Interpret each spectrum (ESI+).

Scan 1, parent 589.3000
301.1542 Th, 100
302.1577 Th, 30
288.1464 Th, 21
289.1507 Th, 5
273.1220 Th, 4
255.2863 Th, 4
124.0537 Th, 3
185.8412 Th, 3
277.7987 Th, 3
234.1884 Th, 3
Tentative composition C33H41N4O6+. Eluted at 6.0 min.
Peaks: 301.1542 C17H21N2O3+; 288.1464 C16H20N2O3+•; 273.1220 C15H17N2O3+

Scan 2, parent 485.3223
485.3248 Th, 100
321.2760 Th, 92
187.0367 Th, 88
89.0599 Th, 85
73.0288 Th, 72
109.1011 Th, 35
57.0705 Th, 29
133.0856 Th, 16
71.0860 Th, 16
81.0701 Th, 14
By mass alone: 109.1011 C8H13+, 89.0599 C4H9O2+, 81.0701 C6H9+, 73.0288 C3H5O2+, 71.0860 C5H11+, 57.0705 C4H9+. No confident formula. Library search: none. Eluted at 5.6 min.

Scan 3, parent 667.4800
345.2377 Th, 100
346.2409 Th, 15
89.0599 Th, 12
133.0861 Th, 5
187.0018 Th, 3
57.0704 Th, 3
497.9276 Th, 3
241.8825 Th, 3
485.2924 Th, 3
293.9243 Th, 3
By mass alone: 133.0861 C6H13O3+, 89.0599 C4H9O2+. Formula candidates: C37H68N2O6P+ 0.11. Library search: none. Eluted at 5.4 min.

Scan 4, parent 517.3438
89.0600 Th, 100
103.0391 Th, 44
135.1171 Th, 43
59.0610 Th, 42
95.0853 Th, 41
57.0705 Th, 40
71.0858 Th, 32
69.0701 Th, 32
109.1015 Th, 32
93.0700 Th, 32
By mass alone: 135.1171 C10H15+, 109.1015 C8H13+, 103.0391 C4H7O3+, 95.0853 C7H11+, 93.0700 C7H9+, 89.0600 C4H9O2+, 71.0858 C5H11+, 69.0701 C5H9+, 59.0610 C2H7N2+, 57.0705 C4H9+. No confident formula. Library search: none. Eluted at 5.4 min.

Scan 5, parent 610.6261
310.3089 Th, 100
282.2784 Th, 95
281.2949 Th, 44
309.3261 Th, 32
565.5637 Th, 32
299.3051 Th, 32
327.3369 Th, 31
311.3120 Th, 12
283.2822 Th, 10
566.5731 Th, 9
Tentative composition C38H80N3O2+. Another ion of the same compound would help confirm this. Eluted at 7.5 min.
Peaks: 565.5637 C36H73N2O2+ loss of C2H7N; 327.3369 C20H43N2O+; 310.3089 C20H40NO+; 309.3261 C20H41N2+; 299.3051 C18H39N2O+; 282.2784 C18H36NO+; 281.2949 C18H37N2+

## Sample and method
Sample origin: Mus musculus
MS platform: Q Exactive
Preparation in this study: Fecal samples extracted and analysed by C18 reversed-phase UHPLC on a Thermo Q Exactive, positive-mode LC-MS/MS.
Material: feces
Strain: C57BL/6N
Latitude and longitude as deposited: 42.06 N, 87.67 W
Medium: high-fat diet
Method: C18 RP UHPLC, Q Exactive, positive mode
Treatment: sleep disruption
Time: day 4 of sleep disruption
Project: ONR MouseStudy
